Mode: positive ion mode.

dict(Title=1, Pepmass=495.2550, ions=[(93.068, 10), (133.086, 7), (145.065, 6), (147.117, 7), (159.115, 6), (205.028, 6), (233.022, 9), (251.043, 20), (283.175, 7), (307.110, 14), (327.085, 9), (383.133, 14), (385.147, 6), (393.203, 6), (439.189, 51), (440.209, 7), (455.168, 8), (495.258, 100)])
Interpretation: Ion formula probably C24H40NaO9+. This ion alone may not settle the call. Observed at 503 s.

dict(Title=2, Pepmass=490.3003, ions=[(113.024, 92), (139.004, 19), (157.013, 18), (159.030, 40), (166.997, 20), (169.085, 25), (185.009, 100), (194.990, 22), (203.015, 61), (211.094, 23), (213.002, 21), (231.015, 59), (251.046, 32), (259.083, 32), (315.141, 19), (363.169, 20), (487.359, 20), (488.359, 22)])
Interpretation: Composition C24H44NO9+; not identified further. This scan alone may not settle the call. Observed at 503 s.

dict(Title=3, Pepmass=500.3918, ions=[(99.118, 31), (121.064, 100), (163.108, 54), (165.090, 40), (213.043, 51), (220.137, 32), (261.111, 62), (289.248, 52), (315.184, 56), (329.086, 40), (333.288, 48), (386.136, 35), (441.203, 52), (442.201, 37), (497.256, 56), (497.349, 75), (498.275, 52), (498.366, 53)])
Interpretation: Ion formula probably C28H54NO6+. This scan alone may not settle the call. Observed at 503 s.

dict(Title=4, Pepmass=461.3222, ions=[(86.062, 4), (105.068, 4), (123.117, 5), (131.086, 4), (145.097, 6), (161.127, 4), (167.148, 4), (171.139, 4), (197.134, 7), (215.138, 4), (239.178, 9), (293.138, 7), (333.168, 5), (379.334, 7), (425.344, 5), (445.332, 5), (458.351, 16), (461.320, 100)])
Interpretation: Precursor loses HCl to 425.344. Low-mass fragments fit 145.097 C6H13N2O2+, 123.117 C9H15+. Observed at 504 s.

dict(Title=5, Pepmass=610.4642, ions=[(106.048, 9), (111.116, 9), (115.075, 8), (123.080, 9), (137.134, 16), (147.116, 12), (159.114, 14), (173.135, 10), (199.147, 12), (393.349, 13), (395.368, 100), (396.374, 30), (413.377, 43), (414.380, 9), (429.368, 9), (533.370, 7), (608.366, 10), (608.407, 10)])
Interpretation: Ion formula probably C35H64NO7+. Some main peaks are unassigned, so the spectrum may be mixed. Observed at 506 s.

dict(Title=6, Pepmass=343.1529, ions=[(91.053, 7), (97.988, 6), (105.033, 100, "C7H5O+"), (106.036, 13), (123.115, 7), (146.994, 6), (163.075, 20, "C10H11O2+"), (185.125, 5), (231.135, 8), (266.026, 5), (303.088, 6)])
Interpretation: Likely Di(propylene glycol) dibenzoate, CC(COCC(C)OC(=O)c1ccccc1)OC(=O)c1ccccc1 or a close isomer (C20H22O5, [M+H]+). Class: Benzene and substituted derivatives. Estimated probability 0.87. Observed at 508 s.
Structure candidates for C20H22O5 [M+H]+, most likely first: Di(propylene glycol) dibenzoate, CC(COCC(C)OC(=O)c1ccccc1)OC(=O)c1ccccc1 (29%) | 2-(2-benzoyloxypropoxy)propyl benzoate, CC(COC(=O)c1ccccc1)OCC(C)OC(=O)c1ccccc1 (15%) | 3-(3-benzoyloxypropoxy)propyl benzoate, O=C(OCCCOCCCOC(=O)c1ccccc1)c1ccccc1 (11%) | 2-(1-benzoyloxypropan-2-yloxy)propyl benzoate, CC(COC(=O)c1ccccc1)OC(C)COC(=O)c1ccccc1 (6%) | not listed (39%)

dict(Title=7, Pepmass=596.3541, ions=[(152.995, 4, "C3H6O5P+"), (162.979, 5, "C4H4O5P+"), (180.989, 43, "C4H6O6P+"), (199.000, 11, "C4H8O7P+"), (216.990, 5, "C7H6O6P+"), (219.004, 8, "C7H8O6P+"), (234.999, 26, "C7H8O7P+"), (237.051, 10, "C8H14O6P+"), (244.983, 15, "C8H6O7P+"), (262.994, 100, "C8H8O8P+"), (263.997, 9), (281.007, 4), (291.063, 5), (293.113, 4, "C12H22O6P+"), (319.057, 17, "C12H16O8P+"), (375.116, 5), (393.131, 6), (449.192, 8)])
Interpretation: Ion formula probably C28H55NO10P+. Estimated probability 0.64. Observed at 513 s.

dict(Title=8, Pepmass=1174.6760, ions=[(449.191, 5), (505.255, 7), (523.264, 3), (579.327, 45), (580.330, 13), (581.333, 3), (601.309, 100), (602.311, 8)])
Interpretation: Ion formula probably C56H106NO20P2+. This ion alone may not settle the call. Some main peaks are unassigned, so the spectrum may be mixed. Observed at 514 s.

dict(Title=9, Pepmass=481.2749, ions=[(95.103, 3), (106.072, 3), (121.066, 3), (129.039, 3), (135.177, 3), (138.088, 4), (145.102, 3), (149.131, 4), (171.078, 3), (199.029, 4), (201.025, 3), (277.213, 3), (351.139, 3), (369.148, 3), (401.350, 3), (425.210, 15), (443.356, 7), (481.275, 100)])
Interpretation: Ion formula probably C24H42NaO8+. This ion alone may not settle the call. Observed at 515 s.

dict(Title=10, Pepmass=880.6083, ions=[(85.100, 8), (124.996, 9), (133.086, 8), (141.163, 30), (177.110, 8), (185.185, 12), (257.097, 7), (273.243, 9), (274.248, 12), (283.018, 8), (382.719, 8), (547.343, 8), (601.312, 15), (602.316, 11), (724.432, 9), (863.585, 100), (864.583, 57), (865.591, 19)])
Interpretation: Precursor loses NH3 to 863.585. Low-mass fragments fit 141.163 C10H21+, 133.086 C6H13O3+. Observed at 516 s.

dict(Title=11, Pepmass=479.2598, ions=[(81.033, 15, "C5H5O+"), (87.045, 13, "C4H7O2+"), (119.086, 14, "C9H11+"), (121.099, 17), (127.039, 52, "C6H7O3+"), (135.116, 24, "C10H15+"), (153.019, 41), (157.099, 13), (171.028, 23, "C7H7O5+"), (199.024, 100, "C8H7O6+"), (200.027, 33), (217.039, 21), (231.137, 13, "C15H19O2+"), (367.142, 15), (402.361, 12), (423.198, 64, "C20H32NaO8+ (loss of C4H8)"), (424.196, 29), (479.263, 61, "precursor")])
Interpretation: Ion formula probably C24H40NaO8+. Estimated probability 0.79. Observed at 518 s.

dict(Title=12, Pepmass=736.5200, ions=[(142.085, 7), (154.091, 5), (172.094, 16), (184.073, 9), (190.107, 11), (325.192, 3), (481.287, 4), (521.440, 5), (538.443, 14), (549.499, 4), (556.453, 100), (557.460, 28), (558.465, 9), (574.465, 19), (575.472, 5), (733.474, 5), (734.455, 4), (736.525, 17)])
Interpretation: Likely formula C38H73NO12 ([M+H]+, ion C38H74NO12+). Observed at 518 s.

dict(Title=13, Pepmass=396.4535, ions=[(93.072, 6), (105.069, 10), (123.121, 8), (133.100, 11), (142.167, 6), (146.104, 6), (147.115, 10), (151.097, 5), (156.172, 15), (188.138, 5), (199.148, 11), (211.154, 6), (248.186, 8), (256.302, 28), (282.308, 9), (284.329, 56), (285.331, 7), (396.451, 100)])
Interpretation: Low-mass fragments fit 133.100 C10H13+, 105.069 C8H9+. Observed at 519 s.

dict(Title=14, Pepmass=872.6298, ions=[(133.100, 8), (151.122, 6), (189.190, 4), (231.179, 5), (291.131, 4), (309.277, 100, "C20H37O2+"), (310.279, 30), (311.272, 6, "C23H35+"), (353.311, 6), (407.222, 5, "C26H31O4+"), (441.357, 5, "C26H49O5+"), (453.258, 5), (514.365, 6), (523.327, 5), (601.312, 5), (613.474, 9), (869.519, 5), (872.630, 26, "precursor")])
Interpretation: Likely formula C44H86O15 ([M+NH4]+, ion C44H90NO15+). This scan alone may not settle the call. Estimated probability 0.73. Observed at 521 s.
Structure candidates for C44H86O15 [M+NH4]+, most likely first: CCCCCCCCC=CCCCCCCCC(=O)OCCOCCOCCOCCOCCOCCOCCOCCOCCOCCOCCOCCOCCO (in silico) (14%) | not listed (86%)

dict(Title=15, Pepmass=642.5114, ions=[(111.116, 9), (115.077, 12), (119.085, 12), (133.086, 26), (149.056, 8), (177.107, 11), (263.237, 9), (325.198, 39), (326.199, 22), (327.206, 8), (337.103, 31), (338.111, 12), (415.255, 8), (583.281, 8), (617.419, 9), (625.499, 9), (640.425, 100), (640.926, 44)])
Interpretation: Composition C33H72NO10+; not identified further. This scan alone may not settle the call. Observed at 523 s.

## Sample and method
Species: Homo sapiens
Mass spectrometer: maXis
Study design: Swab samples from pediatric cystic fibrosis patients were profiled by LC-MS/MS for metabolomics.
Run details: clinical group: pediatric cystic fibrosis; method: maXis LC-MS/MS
Data set: Pediatric CF samples
Accession: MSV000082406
